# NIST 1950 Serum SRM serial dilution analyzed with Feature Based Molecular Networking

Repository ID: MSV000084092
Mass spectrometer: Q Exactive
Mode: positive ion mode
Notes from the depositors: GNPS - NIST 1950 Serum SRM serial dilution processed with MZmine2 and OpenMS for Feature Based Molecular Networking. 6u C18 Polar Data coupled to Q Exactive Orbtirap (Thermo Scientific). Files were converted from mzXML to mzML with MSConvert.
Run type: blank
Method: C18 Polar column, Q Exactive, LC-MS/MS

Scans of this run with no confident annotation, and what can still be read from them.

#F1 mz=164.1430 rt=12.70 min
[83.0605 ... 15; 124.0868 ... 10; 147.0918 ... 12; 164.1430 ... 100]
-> Tentative composition C11H18N+.

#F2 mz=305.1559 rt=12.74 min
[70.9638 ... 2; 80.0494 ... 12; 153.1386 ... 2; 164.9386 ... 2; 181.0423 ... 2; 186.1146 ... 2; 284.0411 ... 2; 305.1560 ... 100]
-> No confident match or formula.

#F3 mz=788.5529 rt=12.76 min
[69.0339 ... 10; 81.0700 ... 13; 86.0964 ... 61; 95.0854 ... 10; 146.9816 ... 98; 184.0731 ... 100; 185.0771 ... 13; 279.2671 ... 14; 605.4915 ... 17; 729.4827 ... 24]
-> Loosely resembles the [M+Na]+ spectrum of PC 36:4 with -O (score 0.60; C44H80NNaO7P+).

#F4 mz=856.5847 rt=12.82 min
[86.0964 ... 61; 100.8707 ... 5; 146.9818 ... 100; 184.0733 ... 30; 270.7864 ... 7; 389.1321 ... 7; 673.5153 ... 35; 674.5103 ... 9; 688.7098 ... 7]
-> Likely the lipid PC 40:6 (C48H84NO8P, [M+Na]+).
Peaks: m/z 146.9818 C2H5NaO4P+ | m/z 86.0964 C5H12N+

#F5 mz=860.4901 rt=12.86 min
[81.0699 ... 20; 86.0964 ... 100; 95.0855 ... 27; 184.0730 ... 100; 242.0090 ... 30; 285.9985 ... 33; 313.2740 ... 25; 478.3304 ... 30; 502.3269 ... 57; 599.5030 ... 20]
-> No annotation.

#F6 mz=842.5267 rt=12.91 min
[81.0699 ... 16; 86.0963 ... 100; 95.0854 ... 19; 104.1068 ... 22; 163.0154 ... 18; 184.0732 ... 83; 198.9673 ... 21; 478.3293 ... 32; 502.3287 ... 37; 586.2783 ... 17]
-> Not annotated.

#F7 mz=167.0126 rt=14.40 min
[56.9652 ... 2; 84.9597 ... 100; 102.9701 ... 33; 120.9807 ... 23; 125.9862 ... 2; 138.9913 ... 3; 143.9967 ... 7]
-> Reads as inorganic or metal-containing ion.
